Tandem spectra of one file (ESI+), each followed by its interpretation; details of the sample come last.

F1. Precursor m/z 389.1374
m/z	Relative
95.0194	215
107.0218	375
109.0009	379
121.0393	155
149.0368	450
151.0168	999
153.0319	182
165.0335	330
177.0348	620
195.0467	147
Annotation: Small ions: 121.0393 C6H5N2O+. No confident formula. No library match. Eluted at 166 s.

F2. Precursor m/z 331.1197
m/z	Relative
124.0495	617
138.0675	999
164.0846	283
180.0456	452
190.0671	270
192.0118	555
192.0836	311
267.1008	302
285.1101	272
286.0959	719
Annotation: No confident formula. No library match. Eluted at 174 s.

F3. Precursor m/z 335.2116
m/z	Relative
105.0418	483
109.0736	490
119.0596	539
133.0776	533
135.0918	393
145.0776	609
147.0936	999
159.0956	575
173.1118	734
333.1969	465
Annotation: Small ions: 135.0918 C8H11N2+. No confident formula. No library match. Eluted at 223 s.

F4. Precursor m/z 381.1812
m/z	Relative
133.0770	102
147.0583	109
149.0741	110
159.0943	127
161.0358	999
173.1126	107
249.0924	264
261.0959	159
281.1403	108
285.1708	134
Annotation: No confident formula. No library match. Eluted at 232 s.

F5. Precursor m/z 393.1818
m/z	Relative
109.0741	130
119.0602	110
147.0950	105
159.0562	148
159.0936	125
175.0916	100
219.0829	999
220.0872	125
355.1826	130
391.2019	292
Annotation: Small ions: 119.0602 C7H7N2+. No confident formula. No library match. Eluted at 251 s.

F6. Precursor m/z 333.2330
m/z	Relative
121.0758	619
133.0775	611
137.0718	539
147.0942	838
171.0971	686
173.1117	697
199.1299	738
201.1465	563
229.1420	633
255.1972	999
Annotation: Small ions: 121.0758 C7H9N2+. No confident formula. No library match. Eluted at 282 s.

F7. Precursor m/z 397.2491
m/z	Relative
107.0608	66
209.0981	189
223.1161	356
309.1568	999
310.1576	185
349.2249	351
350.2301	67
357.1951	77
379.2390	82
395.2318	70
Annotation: Small ions: 107.0608 C6H7N2+. No confident formula. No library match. Eluted at 292 s.

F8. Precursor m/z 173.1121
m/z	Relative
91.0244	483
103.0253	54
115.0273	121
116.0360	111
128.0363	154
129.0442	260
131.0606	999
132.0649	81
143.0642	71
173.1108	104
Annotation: No confident formula. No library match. Eluted at 328 s.

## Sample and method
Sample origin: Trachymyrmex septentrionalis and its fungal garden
Mass spectrometer: impact HD
Sample metadata: latitude and longitude as deposited: 34.59 N, 78.45 W; extract: dichloromethane:methanol 2:1; material: fungus garden
Data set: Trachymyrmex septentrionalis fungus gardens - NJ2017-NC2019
